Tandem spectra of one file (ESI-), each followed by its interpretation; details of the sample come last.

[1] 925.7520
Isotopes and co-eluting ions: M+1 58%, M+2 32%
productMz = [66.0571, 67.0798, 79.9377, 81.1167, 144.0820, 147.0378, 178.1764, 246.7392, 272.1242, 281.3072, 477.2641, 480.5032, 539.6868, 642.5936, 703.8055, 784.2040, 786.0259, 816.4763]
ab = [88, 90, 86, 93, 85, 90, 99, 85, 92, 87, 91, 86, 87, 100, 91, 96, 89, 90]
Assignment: Ion formula probably C58H101O8-. Much of the strong signal is not assigned to this ion. RT 14.1 min.

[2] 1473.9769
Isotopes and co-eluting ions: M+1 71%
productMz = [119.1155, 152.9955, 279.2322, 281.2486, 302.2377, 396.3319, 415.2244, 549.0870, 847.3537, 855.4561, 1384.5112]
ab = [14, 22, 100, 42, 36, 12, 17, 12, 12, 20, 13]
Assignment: Ion formula probably C83H143O17P2-. RT 14.3 min.

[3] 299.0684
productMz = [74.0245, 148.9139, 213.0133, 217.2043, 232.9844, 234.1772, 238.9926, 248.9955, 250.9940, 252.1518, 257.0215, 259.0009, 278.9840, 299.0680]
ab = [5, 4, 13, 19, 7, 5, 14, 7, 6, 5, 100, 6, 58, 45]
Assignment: Losses from the precursor: C3H6 to 257.0215. Low-mass fragments fit 74.0245 C2H4NO2-. No formula scored well. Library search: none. RT 14.7 min.

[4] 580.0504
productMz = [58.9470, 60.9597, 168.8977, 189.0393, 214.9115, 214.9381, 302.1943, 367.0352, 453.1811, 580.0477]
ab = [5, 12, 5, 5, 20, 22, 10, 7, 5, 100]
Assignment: Likely inorganic or metal-containing ion. RT 14.9 min.

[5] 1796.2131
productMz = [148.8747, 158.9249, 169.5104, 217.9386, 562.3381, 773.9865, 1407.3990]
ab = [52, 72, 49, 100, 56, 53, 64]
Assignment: Tentatively lipid A, CCCCCCCCCCCCCC(=O)OC(CCCCCCCCCCC)CC(=O)OC1C(NC(=O)CC(CCCCCCCCCCC)OC(=O)CCCCCCCCCCC)C(OCC2OC(OP(=O)(O)O)C(NC(=O)CC(O)CCCCCCCCCCC)C(OC(=O)CC(O)CCCCCCCCCCC)C2O)OC(CO)C1OP(=O)(O)O or a related isomer (C94H178N2O25P2, [M-H]-). Much of the strong signal is not assigned to this ion. RT 14.9 min.

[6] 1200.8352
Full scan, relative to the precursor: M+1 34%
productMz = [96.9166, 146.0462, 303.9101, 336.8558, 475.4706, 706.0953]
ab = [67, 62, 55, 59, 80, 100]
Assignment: Ion formula probably C62H110N11O12-. Much of the strong signal is not assigned to this ion. RT 14.9 min.

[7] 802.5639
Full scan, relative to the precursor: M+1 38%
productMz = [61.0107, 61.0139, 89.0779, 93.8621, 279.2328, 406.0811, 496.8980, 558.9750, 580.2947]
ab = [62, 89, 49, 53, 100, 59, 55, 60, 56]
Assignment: Ion formula probably C43H81NO10P-. A better scan would help confirm this. Much of the strong signal is not assigned to this ion. RT 15.0 min.

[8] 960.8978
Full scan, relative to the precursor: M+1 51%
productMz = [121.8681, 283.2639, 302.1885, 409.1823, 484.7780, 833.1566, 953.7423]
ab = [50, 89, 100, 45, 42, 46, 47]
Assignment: Ion formula probably C61H118NO6-. RT 15.2 min.

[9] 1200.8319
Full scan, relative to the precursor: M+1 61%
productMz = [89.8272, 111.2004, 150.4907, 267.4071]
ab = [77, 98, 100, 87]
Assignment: Ion formula probably C62H110N11O12-. A better scan would help confirm this. Much of the strong signal is not assigned to this ion. RT 15.4 min.

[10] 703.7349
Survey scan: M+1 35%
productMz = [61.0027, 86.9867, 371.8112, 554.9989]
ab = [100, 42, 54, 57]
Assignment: Ion formula probably C48H95O2-. Much of the strong signal is not assigned to this ion. RT 15.9 min.

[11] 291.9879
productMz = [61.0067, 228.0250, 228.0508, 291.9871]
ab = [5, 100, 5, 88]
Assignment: Ion formula probably C8H4F6NO2S-. A better scan would help confirm this. RT 16.4 min.

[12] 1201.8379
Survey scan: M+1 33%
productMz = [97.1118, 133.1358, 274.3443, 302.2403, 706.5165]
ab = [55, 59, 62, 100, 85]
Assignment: Ion formula probably C62H110N11O12-. What was isolated is the M+1 isotope of that ion. RT 16.7 min.

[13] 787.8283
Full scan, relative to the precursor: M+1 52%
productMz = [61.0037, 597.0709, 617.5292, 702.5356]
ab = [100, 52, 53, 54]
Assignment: Ion formula probably C54H107O2-. Much of the strong signal is not assigned to this ion. RT 16.9 min.

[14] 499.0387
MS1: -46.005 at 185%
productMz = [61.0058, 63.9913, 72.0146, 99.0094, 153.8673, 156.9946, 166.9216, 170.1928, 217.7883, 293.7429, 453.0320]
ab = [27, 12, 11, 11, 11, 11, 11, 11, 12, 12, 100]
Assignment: Low-mass fragments fit 170.1928 C11H24N-, 99.0094 C4H3O3-. No formula scored well. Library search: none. RT 17.4 min.

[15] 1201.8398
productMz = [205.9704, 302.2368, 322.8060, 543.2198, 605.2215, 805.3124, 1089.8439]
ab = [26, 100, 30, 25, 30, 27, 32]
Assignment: Ion formula probably C62H110N11O12-. What was isolated is the M+1 isotope of that ion. RT 19.7 min.

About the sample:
Species: Mus musculus
MS platform: Thermo Q Exactive HF-X Orbitrap
This injection: method: reversed phase C18 lipidomics, positive/negative switching; material: liver; genotype: p53 K316P mutant; strain: C57BL/6J; extract: water/methanol/MTBE liquid-liquid partition; chromatography: Reversed phase; Acquity BEH C18 (100 x 2.1mm, 1.7um)
Study: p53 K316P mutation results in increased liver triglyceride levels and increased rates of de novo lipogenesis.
